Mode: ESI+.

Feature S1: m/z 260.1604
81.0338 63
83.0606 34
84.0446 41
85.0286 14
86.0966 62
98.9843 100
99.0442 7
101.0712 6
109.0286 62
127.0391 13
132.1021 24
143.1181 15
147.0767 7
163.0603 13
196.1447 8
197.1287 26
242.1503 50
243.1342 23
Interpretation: C11H22N3O4+; most likely C11H21N3O4 as [M+H]+. No structure assigned. Class: Carboxylic acids and derivatives. (p = 0.99). RT = 3.5 min.
Ranked candidates for C11H21N3O4 [M+H]+: Gln-Leu, CC(C)CC(NC(=O)C(N)CCC(N)=O)C(=O)O, p=15% | not listed, p=85%
Fragment ions: m/z 243.1342 C11H19N2O4+ loss of NH3 | m/z 242.1503 C11H20N3O3+ loss of H2O | m/z 197.1287 C10H17N2O2+ loss of CH5NO2 | m/z 196.1447 C10H18N3O+ loss of CH2O2 + H2O | m/z 147.0767 C5H11N2O3+ | m/z 143.1181 C7H15N2O+ | m/z 132.1021 C6H14NO2+ | m/z 127.0391 C6H7O3+ | m/z 109.0286 C6H5O2+ | m/z 101.0712 C4H9N2O+ | m/z 99.0442 C5H7O2+ | m/z 86.0966 C5H12N+ | m/z 85.0286 C4H5O2+ | m/z 84.0446 C4H6NO+ | m/z 83.0606 C4H7N2+ | m/z 81.0338 C5H5O+

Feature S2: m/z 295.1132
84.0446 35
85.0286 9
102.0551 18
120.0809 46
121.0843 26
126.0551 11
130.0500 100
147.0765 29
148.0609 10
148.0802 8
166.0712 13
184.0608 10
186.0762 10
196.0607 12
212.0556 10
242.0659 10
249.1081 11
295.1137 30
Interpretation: Ion formula probably C10H19N2O8+. Class: Carboxylic acids and derivatives. (p = 0.72). RT = 3.0 min.
Fragment ions: m/z 295.1137 precursor | m/z 249.1081 C9H17N2O6+ loss of CH2O2 | m/z 242.0659 C10H12NO6+ loss of 2 H2O + NH3 | m/z 212.0556 C9H10NO5+ loss of CH9NO3 | m/z 196.0607 C9H10NO4+ loss of CH9NO4 | m/z 186.0762 C8H12NO4+ | m/z 184.0608 C8H10NO4+ | m/z 166.0712 C5H12NO5+ | m/z 148.0609 C5H10NO4+ | m/z 147.0765 C5H11N2O3+ | m/z 130.0500 C5H8NO3+ | m/z 126.0551 C6H8NO2+ | m/z 120.0809 C8H10N+ | m/z 102.0551 C4H8NO2+ | m/z 85.0286 C4H5O2+ | m/z 84.0446 C4H6NO+

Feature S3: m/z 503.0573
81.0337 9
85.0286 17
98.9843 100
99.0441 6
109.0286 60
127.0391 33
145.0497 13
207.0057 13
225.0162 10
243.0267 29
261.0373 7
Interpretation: Tentatively O=P(O)(O)OCC1OC(OC2C(COP(=O)(O)O)OC(O)C(O)C2O)C(O)C(O)C1O or a related isomer (C12H24O17P2, [M+H]+). Class: Organooxygen compounds. (p = 0.51). RT = 3.8 min.
Ranked candidates for C12H24O17P2 [M+H]+: O=P(O)(O)OCC1OC(OC2C(COP(=O)(O)O)OC(O)C(O)C2O)C(O)C(O)C1O, p=18% | O=P(O)(O)OCC1OC(OC2OC(COP(=O)(O)O)C(O)C(O)C2O)C(O)C(O)C1O, p=10% | O=P(O)(O)OCC1OC(OP(=O)(O)OCC2OC(O)C(O)C(O)C2O)C(O)C(O)C1O, p=9% | O=C(COP(=O)(O)OCC(=O)C(O)C(O)C(O)COP(=O)(O)O)C(O)C(O)C(O)CO, p=9% | O=P(O)(O)OC1C(O)C(O)C(O)C(O)C1OC1C(O)C(O)C(O)C(O)C1OP(=O)(O)O, p=5% | not listed, p=49%
Fragment ions: m/z 261.0373 C6H14O9P+ | m/z 243.0267 C6H12O8P+ | m/z 225.0162 C6H10O7P+ | m/z 207.0057 C6H8O6P+ | m/z 145.0497 C6H9O4+ | m/z 127.0391 C6H7O3+ | m/z 109.0286 C6H5O2+ | m/z 99.0441 C5H7O2+ | m/z 98.9843 H4O4P+ | m/z 85.0286 C4H5O2+ | m/z 81.0337 C5H5O+

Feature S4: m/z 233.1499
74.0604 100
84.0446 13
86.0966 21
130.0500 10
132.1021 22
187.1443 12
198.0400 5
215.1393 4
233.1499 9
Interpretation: C10H21N2O4+; most likely C10H20N2O4 as [M+H]+. No structure assigned. Class: Carboxylic acids and derivatives. (p = 0.97). RT = 3.6 min.
Ranked candidates for C10H20N2O4 [M+H]+: Threonylleucine, CC(C)CC(NC(=O)C(N)C(C)O)C(=O)O, p=30% | Thr-Ile, CCC(C)C(NC(=O)C(N)C(C)O)C(=O)O, p=10% | not listed, p=60%
Fragment ions: m/z 233.1499 precursor | m/z 215.1393 C10H19N2O3+ loss of H2O | m/z 187.1443 C9H19N2O2+ loss of CH2O2 | m/z 132.1021 C6H14NO2+ | m/z 130.0500 C5H8NO3+ | m/z 86.0966 C5H12N+ | m/z 84.0446 C4H6NO+ | m/z 74.0604 C3H8NO+

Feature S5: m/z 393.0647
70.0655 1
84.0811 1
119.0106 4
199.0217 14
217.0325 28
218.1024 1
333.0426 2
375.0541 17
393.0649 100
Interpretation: Tentatively Digalacturonate, O=C(O)C1OC(OC2C(C(=O)O)OC(O)C(O)C2O)C(O)C(O)C1O or a related isomer (C12H18O13, [M+Na]+). (p = 0.70). RT = 3.3 min.
Ranked candidates for C12H18O13 [M+Na]+: Digalacturonate, O=C(O)C1OC(OC2C(C(=O)O)OC(O)C(O)C2O)C(O)C(O)C1O, p=70% | O=CC(O)C(O)C(O)C(O)C(=O)OC(C=O)C(O)C(O)C(O)C(=O)O, p=6% | not listed, p=24%
Fragment ions: m/z 393.0649 precursor | m/z 375.0541 C12H16NaO12+ loss of H2O | m/z 333.0426 C10H14NaO11+ loss of C2H4O2 | m/z 217.0325 C6H10NaO7+ | m/z 199.0217 C6H8NaO6+ | m/z 119.0106 C5H4NaO2+

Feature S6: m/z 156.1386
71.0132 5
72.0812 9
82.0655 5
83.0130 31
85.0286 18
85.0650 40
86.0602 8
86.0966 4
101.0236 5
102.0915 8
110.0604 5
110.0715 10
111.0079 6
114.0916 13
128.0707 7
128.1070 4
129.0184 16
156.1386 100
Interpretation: Ion formula probably C9H18NO+. RT = 3.2 min

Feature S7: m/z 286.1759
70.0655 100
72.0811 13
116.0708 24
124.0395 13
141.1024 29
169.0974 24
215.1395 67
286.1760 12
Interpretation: Tentatively Ala-Pro-Val, CC(N)C(=O)N1CCCC1C(=O)NC(C(=O)O)C(C)C or a related isomer (C13H23N3O4, [M+H]+). Class: Carboxylic acids and derivatives. (p = 0.65). RT = 3.4 min.
Ranked candidates for C13H23N3O4 [M+H]+: Ala-Pro-Val, CC(N)C(=O)N1CCCC1C(=O)NC(C(=O)O)C(C)C, p=65% | not listed, p=35%
Fragment ions: m/z 286.1760 precursor | m/z 215.1395 C10H19N2O3+ loss of C3H5NO | m/z 169.0974 C8H13N2O2+ | m/z 141.1024 C7H13N2O+ | m/z 124.0395 C6H6NO2+ | m/z 116.0708 C5H10NO2+ | m/z 72.0811 C4H10N+ | m/z 70.0655 C4H8N+

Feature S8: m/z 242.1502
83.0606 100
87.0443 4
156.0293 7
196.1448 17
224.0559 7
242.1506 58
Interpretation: C11H20N3O3+; most likely C11H19N3O3 as [M+H]+. No structure assigned. Class: Carboxylic acids and derivatives. (p = 0.82). RT = 3.3 min.
Ranked candidates for C11H19N3O3 [M+H]+: CC(C)CC(NC(=O)C1CCC(N)=N1)C(=O)O (in silico), p=10% | CCC(C)C(NC(=O)C1CCC(N)=N1)C(=O)O (in silico), p=9% | not listed, p=81%
Fragment ions: m/z 242.1506 precursor | m/z 196.1448 C10H18N3O+ loss of CH2O2 | m/z 87.0443 C4H7O2+ | m/z 83.0606 C4H7N2+

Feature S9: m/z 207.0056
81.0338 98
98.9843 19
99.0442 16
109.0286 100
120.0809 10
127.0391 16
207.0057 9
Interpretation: Precursor loses HPO3 to 127.0391, H3PO4 to 109.0286. Formula candidates: C6H8O6P+ 0.62; C8H8KO4+ 0.14. The first would be C6H7O6P as [M+H]+. If C6H8O6P+: fragments: 127.0391 C6H7O3+, 109.0286 C6H5O2+, 99.0442 C5H7O2+, 98.9843 H4O4P+, 81.0338 C5H5O+. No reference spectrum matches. RT = 3.7 min

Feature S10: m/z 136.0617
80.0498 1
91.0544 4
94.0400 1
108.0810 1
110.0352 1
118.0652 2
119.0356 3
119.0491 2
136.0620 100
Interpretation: Composition C5H6N5+; not identified further. RT = 3.2 min

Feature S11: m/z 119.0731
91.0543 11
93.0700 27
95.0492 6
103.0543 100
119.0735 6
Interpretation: Fragments with one fitting formula: 103.0543 C8H7+, 91.0543 C7H7+. No confident formula. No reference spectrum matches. RT = 3.7 min

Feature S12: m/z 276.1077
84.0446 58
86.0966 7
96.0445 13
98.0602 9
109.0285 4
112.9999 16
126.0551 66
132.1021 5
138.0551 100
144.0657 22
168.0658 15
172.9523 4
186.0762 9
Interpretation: [M+H-H2O]+ of C11H19NO8; best candidate, uncertain: N-Acetylmuramic Acid, CC(=O)NC1C(O)OC(CO)C(O)C1OC(C)C(=O)O. (p = 0.65). RT = 3.5 min.
Ranked candidates: N-Acetylmuramic Acid, CC(=O)NC1C(O)OC(CO)C(O)C1OC(C)C(=O)O as [M+H-H2O]+, p=65% | CC(O)=NC1C2OCC(O2)C(O)C1OC(C)C(=O)O as [M+H]+, p=13% | not listed, p=22%
Fragment ions: m/z 186.0762 C8H12NO4+ loss of C3H6O3 | m/z 168.0658 C8H10NO3+ | m/z 144.0657 C6H10NO3+ | m/z 138.0551 C7H8NO2+ | m/z 132.1021 C6H14NO2+ | m/z 126.0551 C6H8NO2+ | m/z 109.0285 C6H5O2+ | m/z 98.0602 C5H8NO+ | m/z 96.0445 C5H6NO+ | m/z 86.0966 C5H12N+ | m/z 84.0446 C4H6NO+

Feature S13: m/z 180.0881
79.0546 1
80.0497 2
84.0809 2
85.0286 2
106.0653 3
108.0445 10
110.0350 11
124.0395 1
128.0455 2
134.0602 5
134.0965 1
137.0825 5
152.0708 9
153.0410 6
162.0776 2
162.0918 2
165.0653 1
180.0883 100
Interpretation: Tentatively CN(C)c1nc2nc[nH]c2c(=O)[nH]1 or a related isomer (C7H9N5O, [M+H]+). (p = 0.52). RT = 3.2 min.
Ranked candidates for C7H9N5O [M+H]+: CN(C)c1nc2nc[nH]c2c(=O)[nH]1, p=42% | not listed, p=58%
Fragment ions: m/z 180.0883 precursor | m/z 162.0776 C7H8N5+ loss of H2O | m/z 137.0825 C6H9N4+ loss of HNCO | m/z 110.0350 C4H4N3O+ loss of C3H6N2 | m/z 84.0809 C5H10N+ loss of C2N4O | m/z 80.0497 C5H6N+

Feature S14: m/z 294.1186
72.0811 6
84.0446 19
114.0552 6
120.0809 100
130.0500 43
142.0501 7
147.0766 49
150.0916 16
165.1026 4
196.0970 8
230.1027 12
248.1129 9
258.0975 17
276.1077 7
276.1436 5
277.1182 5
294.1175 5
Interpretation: C11H20NO8+; most likely C11H19NO8 as [M+H]+. No structure assigned. Class: Carboxylic acids and derivatives. (p = 0.89). RT = 2.9 min.
Ranked candidates for C11H19NO8 [M+H]+: CC(C)C(NC(=O)C1OC(O)C(O)C(O)C1O)C(=O)O (in silico), p=12% | CC(C)C(NC(=O)C(O)C(O)C(O)C(O)C=O)C(=O)O (in silico), p=4% | not listed, p=84%
Fragment ions: m/z 294.1175 precursor | m/z 276.1077 C11H18NO7+ loss of H2O | m/z 258.0975 C11H16NO6+ loss of 2 H2O | m/z 248.1129 C10H18NO6+ loss of CH2O2 | m/z 230.1027 C10H16NO5+ loss of CH2O2 + H2O | m/z 196.0970 C10H14NO3+ loss of CH6O5 | m/z 150.0916 C9H12NO+ | m/z 142.0501 C6H8NO3+ | m/z 130.0500 C5H8NO3+ | m/z 120.0809 C8H10N+ | m/z 114.0552 C5H8NO2+ | m/z 84.0446 C4H6NO+ | m/z 72.0811 C4H10N+

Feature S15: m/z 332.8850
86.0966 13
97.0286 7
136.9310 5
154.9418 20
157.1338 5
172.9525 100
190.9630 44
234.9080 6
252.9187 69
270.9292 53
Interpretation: Likely inorganic or metal-containing ion. (p = 0.80). RT = 3.4 min

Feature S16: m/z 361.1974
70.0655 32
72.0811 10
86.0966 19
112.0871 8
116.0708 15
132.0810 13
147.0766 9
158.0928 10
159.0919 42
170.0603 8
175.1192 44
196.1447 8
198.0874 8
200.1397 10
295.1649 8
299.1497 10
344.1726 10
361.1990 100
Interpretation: Tentatively tryptophylarginine, NC(N)=NCCCC(NC(=O)C(N)Cc1c[nH]c2ccccc12)C(=O)O or a related isomer (C17H24N6O3, [M+H]+). Class: Carboxylic acids and derivatives. (p = 0.56). RT = 3.1 min.
Ranked candidates for C17H24N6O3 [M+H]+: tryptophylarginine, NC(N)=NCCCC(NC(=O)C(N)Cc1c[nH]c2ccccc12)C(=O)O, p=56% | N=C(N)NCCCC(N)C(=O)NC(Cc1c[nH]c2ccccc12)C(=O)O, p=10% | not listed, p=34%
Fragment ions: m/z 361.1990 precursor | m/z 344.1726 C17H22N5O3+ loss of NH3 | m/z 299.1497 C16H19N4O2+ loss of CH6N2O | m/z 295.1649 C13H21N5O3+• | m/z 200.1397 C9H18N3O2+ | m/z 198.0874 C8H12N3O3+ | m/z 196.1447 C10H18N3O+ | m/z 175.1192 C6H15N4O2+ | m/z 170.0603 C11H8NO+ | m/z 159.0919 C10H11N2+ | m/z 158.0928 C6H12N3O2+ | m/z 147.0766 C5H11N2O3+ | m/z 132.0810 C9H10N+ | m/z 116.0708 C5H10NO2+ | m/z 112.0871 C5H10N3+ | m/z 86.0966 C5H12N+ | m/z 72.0811 C4H10N+ | m/z 70.0655 C4H8N+

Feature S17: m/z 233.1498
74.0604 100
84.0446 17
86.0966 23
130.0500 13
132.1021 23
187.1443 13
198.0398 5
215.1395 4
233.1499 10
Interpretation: C10H21N2O4+; most likely C10H20N2O4 as [M+H]+. No structure assigned. Class: Carboxylic acids and derivatives. (p = 0.97). RT = 3.4 min.
Ranked candidates for C10H20N2O4 [M+H]+: Threonylleucine, CC(C)CC(NC(=O)C(N)C(C)O)C(=O)O, p=30% | Thr-Ile, CCC(C)C(NC(=O)C(N)C(C)O)C(=O)O, p=10% | not listed, p=60%
Fragment ions: m/z 233.1499 precursor | m/z 215.1395 C10H19N2O3+ loss of H2O | m/z 187.1443 C9H19N2O2+ loss of CH2O2 | m/z 132.1021 C6H14NO2+ | m/z 130.0500 C5H8NO3+ | m/z 86.0966 C5H12N+ | m/z 84.0446 C4H6NO+ | m/z 74.0604 C3H8NO+

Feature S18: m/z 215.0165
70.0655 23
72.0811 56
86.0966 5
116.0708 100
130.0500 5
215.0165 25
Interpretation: No confident formula. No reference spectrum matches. RT = 3.2 min

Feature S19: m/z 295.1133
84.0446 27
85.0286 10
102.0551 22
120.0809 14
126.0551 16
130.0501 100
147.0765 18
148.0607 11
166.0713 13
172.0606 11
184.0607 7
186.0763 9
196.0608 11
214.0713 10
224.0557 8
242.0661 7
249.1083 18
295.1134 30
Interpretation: Ion formula probably C10H19N2O8+. Class: Carboxylic acids and derivatives. (p = 0.72). RT = 3.3 min.
Fragment ions: m/z 295.1134 precursor | m/z 249.1083 C9H17N2O6+ loss of CH2O2 | m/z 242.0661 C10H12NO6+ loss of 2 H2O + NH3 | m/z 224.0557 C10H10NO5+ loss of H9NO3 | m/z 214.0713 C9H12NO5+ loss of CH7NO3 | m/z 196.0608 C9H10NO4+ loss of CH9NO4 | m/z 186.0763 C8H12NO4+ | m/z 184.0607 C8H10NO4+ | m/z 172.0606 C7H10NO4+ | m/z 166.0713 C5H12NO5+ | m/z 148.0607 C5H10NO4+ | m/z 147.0765 C5H11N2O3+ | m/z 130.0501 C5H8NO3+ | m/z 126.0551 C6H8NO2+ | m/z 120.0809 C8H10N+ | m/z 102.0551 C4H8NO2+ | m/z 85.0286 C4H5O2+ | m/z 84.0446 C4H6NO+

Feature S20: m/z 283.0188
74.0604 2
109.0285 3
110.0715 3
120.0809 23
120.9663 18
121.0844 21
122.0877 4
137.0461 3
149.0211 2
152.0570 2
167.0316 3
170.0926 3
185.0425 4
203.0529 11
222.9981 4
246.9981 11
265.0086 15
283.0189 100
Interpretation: Precursor loses H2O to 265.0086, 2 H2O to 246.9981, HPO3 to 203.0529, C6H10O5 to 120.9663. Fragments with one fitting formula: 74.0604 C3H8NO+. No confident formula. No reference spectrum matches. RT = 3.2 min

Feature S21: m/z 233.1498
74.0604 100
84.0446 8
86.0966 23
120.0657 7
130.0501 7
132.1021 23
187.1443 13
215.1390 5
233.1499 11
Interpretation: C10H21N2O4+; most likely C10H20N2O4 as [M+H]+. No structure assigned. Class: Carboxylic acids and derivatives. (p = 0.96). RT = 3.3 min.
Ranked candidates for C10H20N2O4 [M+H]+: Threonylleucine, CC(C)CC(NC(=O)C(N)C(C)O)C(=O)O, p=30% | Thr-Ile, CCC(C)C(NC(=O)C(N)C(C)O)C(=O)O, p=10% | not listed, p=60%
Fragment ions: m/z 233.1499 precursor | m/z 215.1390 C10H19N2O3+ loss of H2O | m/z 187.1443 C9H19N2O2+ loss of CH2O2 | m/z 132.1021 C6H14NO2+ | m/z 130.0501 C5H8NO3+ | m/z 120.0657 C4H10NO3+ | m/z 86.0966 C5H12N+ | m/z 84.0446 C4H6NO+ | m/z 74.0604 C3H8NO+

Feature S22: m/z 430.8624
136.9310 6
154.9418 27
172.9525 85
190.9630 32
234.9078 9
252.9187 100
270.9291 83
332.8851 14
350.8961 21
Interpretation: Likely inorganic or metal-containing ion. (p = 0.80). RT = 3.3 min

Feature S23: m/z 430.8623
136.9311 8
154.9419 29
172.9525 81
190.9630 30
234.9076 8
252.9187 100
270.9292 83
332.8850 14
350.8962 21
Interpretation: Likely inorganic or metal-containing ion. (p = 0.80). RT = 3.5 min

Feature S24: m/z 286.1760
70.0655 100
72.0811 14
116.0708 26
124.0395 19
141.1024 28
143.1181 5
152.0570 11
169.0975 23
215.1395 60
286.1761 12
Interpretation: Tentatively Ala-Pro-Val, CC(N)C(=O)N1CCCC1C(=O)NC(C(=O)O)C(C)C or a related isomer (C13H23N3O4, [M+H]+). (p = 0.64). RT = 3.3 min.
Ranked candidates for C13H23N3O4 [M+H]+: Ala-Pro-Val, CC(N)C(=O)N1CCCC1C(=O)NC(C(=O)O)C(C)C, p=64% | not listed, p=36%
Fragment ions: m/z 286.1761 precursor | m/z 215.1395 C10H19N2O3+ loss of C3H5NO | m/z 169.0975 C8H13N2O2+ | m/z 143.1181 C7H15N2O+ | m/z 141.1024 C7H13N2O+ | m/z 124.0395 C6H6NO2+ | m/z 116.0708 C5H10NO2+ | m/z 72.0811 C4H10N+ | m/z 70.0655 C4H8N+

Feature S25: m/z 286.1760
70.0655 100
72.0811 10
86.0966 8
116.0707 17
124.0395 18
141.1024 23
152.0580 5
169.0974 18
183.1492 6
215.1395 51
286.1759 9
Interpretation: Tentatively Ala-Pro-Val, CC(N)C(=O)N1CCCC1C(=O)NC(C(=O)O)C(C)C or a related isomer (C13H23N3O4, [M+H]+). (p = 0.62). RT = 3.0 min.
Ranked candidates for C13H23N3O4 [M+H]+: Ala-Pro-Val, CC(N)C(=O)N1CCCC1C(=O)NC(C(=O)O)C(C)C, p=62% | not listed, p=38%
Fragment ions: m/z 286.1759 precursor | m/z 215.1395 C10H19N2O3+ loss of C3H5NO | m/z 183.1492 C10H19N2O+ | m/z 169.0974 C8H13N2O2+ | m/z 141.1024 C7H13N2O+ | m/z 124.0395 C6H6NO2+ | m/z 116.0707 C5H10NO2+ | m/z 86.0966 C5H12N+ | m/z 72.0811 C4H10N+ | m/z 70.0655 C4H8N+

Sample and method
Organism or sample type: Solanum lycopersicum
Mass spectrometer: Q Exactive
Preparation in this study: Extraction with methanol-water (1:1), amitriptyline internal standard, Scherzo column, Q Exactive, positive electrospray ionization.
Sample: extract: methanol-water (1:1); method: Scherzo column, positive ESI, Q Exactive; material: Mesocarp
Title: Tomato Endophyte Positive Mode
Keywords: Tomato, Endophyte
Repository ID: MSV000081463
